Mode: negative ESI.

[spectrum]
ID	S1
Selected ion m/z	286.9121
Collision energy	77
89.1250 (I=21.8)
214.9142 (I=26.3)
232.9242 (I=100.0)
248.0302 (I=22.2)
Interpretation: Reads as inorganic or metal-containing ion. Estimated probability 0.65. It comes off at 14.9 min.

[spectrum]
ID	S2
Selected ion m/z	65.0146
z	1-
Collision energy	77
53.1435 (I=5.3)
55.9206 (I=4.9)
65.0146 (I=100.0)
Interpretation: Ion formula C3HN2-; adduct and structure open. This scan alone may not settle the call. It comes off at 14.9 min.

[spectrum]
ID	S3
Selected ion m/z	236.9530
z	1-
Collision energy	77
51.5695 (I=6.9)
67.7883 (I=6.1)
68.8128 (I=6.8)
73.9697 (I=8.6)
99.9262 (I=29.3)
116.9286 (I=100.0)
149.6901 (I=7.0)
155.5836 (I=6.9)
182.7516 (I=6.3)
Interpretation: Reads as inorganic or metal-containing ion. This scan alone may not settle the call. Estimated probability 0.78. It comes off at 14.9 min.

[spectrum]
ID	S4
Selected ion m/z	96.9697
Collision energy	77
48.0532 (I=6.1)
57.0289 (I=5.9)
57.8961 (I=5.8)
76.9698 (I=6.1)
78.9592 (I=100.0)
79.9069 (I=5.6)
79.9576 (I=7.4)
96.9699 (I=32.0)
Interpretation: Best ion formula, uncertain: CH2ClO3-. This scan alone may not settle the call. Estimated probability 0.87. It comes off at 14.9 min.
Ranked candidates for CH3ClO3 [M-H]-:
chloromethanetriol, OC(O)(O)Cl (0.21)
none of these (0.79)
Annotated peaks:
m/z 78.9592 CClO2- (loss of H2O)
m/z 96.9699 CH2ClO3- precursor

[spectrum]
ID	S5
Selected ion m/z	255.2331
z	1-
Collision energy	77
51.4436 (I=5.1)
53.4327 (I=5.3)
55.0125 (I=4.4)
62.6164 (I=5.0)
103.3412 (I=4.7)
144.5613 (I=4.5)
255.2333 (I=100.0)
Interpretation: Ion formula C16H31O2-; adduct and structure open. This scan alone may not settle the call. It comes off at 14.9 min.

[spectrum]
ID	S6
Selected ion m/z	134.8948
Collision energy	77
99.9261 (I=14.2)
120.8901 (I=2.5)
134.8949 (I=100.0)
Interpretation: Reads as inorganic or metal-containing ion. This scan alone may not settle the call. Estimated probability 0.78. It comes off at 15.0 min.

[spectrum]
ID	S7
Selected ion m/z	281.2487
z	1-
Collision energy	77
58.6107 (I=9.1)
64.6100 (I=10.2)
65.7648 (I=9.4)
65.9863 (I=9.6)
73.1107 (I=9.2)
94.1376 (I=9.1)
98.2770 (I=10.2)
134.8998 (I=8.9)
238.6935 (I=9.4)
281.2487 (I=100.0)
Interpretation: Ion formula C18H33O2-; adduct and structure open. This scan alone may not settle the call. It comes off at 15.0 min.

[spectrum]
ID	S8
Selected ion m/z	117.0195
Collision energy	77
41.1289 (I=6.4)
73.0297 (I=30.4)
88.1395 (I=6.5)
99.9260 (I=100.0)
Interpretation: Ion formula C4H5O4-; adduct and structure open. The spectrum may be mixed. It comes off at 15.0 min.

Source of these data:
Source: Escherichia coli
Acquired on: Thermo Orbitrap Exploris 240
Preparation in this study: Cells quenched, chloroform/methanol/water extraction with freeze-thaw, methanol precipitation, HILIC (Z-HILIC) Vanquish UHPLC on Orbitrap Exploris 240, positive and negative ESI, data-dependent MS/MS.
Sample metadata: material: bacterial cell pellet; strain: clinical isolate; treatment: untreated growth control; time: 0 h
Data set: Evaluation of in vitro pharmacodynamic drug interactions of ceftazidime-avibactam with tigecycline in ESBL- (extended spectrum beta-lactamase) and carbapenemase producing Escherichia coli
